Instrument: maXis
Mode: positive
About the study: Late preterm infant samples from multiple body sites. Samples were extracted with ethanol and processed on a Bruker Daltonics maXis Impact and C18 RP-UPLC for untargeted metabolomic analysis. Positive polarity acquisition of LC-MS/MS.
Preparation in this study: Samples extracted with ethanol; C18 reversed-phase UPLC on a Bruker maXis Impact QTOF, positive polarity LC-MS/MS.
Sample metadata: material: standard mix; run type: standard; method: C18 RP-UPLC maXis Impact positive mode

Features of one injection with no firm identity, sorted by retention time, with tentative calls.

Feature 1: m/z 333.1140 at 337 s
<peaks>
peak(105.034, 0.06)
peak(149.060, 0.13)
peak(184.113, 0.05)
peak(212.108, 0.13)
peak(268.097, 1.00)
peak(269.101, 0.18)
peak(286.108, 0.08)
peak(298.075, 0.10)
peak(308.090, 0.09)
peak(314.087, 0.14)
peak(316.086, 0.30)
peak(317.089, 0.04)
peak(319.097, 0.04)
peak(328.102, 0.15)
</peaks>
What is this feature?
Reads as metal adduct ion.

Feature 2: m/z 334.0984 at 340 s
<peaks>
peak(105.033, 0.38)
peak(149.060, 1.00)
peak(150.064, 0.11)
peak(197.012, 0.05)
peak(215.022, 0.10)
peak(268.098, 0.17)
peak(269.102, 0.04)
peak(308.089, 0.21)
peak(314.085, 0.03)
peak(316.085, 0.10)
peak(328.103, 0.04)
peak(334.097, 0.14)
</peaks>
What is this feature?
No confident match or formula.

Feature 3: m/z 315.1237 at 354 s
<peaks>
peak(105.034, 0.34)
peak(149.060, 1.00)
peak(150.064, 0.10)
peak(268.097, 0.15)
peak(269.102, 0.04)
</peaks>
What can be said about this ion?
Tentatively Diethylene glycol dibenzoate, O=C(OCCOCCOC(=O)c1ccccc1)c1ccccc1 (C18H18O5, [M+H]+).
Peak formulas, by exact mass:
105.034: C7H5O+
Possible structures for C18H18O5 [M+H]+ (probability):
Diethylene glycol dibenzoate, O=C(OCCOCCOC(=O)c1ccccc1)c1ccccc1, p=56%
not listed, p=44%

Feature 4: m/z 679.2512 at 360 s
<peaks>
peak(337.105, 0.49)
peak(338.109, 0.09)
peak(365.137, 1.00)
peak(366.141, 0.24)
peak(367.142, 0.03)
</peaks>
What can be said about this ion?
Formula candidates: C40H39O10+ (96% of fragment height).

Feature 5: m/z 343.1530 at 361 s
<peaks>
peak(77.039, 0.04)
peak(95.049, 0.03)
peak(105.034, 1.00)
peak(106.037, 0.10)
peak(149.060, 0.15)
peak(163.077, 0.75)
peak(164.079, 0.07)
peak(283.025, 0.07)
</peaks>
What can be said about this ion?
Tentatively Di(propylene glycol) dibenzoate, CC(COCC(C)OC(=O)c1ccccc1)OC(=O)c1ccccc1 (C20H22O5, [M+H]+). Likely class: Benzene and substituted derivatives.
Peak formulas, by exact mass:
105.034: C7H5O+
163.077: C10H11O2+
Possible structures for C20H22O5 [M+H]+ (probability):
Di(propylene glycol) dibenzoate, CC(COCC(C)OC(=O)c1ccccc1)OC(=O)c1ccccc1, p=59%
2-(2-benzoyloxypropoxy)propyl benzoate, CC(COC(=O)c1ccccc1)OCC(C)OC(=O)c1ccccc1, p=11%
3-(3-benzoyloxypropoxy)propyl benzoate, O=C(OCCCOCCCOC(=O)c1ccccc1)c1ccccc1, p=10%
2-(1-benzoyloxypropan-2-yloxy)propyl benzoate, CC(COC(=O)c1ccccc1)OC(C)COC(=O)c1ccccc1, p=9%
not listed, p=11%

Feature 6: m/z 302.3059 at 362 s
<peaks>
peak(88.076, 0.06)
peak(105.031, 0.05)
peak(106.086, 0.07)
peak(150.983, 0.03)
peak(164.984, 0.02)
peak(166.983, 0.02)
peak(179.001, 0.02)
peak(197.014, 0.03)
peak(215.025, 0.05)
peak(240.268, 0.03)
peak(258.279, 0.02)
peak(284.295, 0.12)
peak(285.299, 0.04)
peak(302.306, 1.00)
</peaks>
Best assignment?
The ion is C18H40NO2+.

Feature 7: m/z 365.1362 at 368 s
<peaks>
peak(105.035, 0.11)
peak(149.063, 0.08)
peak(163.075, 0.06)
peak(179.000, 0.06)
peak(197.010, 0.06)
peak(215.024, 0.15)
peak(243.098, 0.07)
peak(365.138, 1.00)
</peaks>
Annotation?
Likely formula C20H22O5 ([M+Na]+, ion C20H22NaO5+). Likely class: Benzene and substituted derivatives. This scan alone may not settle the call.
Peak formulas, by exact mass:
105.035: C7H5O+
243.098: C13H16NaO3+
365.138: C20H22NaO5+ (precursor)
Possible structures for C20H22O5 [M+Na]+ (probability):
Di(propylene glycol) dibenzoate, CC(COCC(C)OC(=O)c1ccccc1)OC(=O)c1ccccc1, p=20%
2-(2-benzoyloxypropoxy)propyl benzoate, CC(COC(=O)c1ccccc1)OCC(C)OC(=O)c1ccccc1, p=11%
3-(3-benzoyloxypropoxy)propyl benzoate, O=C(OCCCOCCCOC(=O)c1ccccc1)c1ccccc1, p=8%
not listed, p=61%

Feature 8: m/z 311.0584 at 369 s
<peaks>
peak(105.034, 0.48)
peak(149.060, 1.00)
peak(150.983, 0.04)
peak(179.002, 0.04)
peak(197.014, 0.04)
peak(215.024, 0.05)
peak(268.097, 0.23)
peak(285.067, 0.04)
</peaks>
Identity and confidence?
Formula candidates: C17H12ClN2O2+ (78% of fragment height). If right, neutral C17H11ClN2O2, [M+H]+.
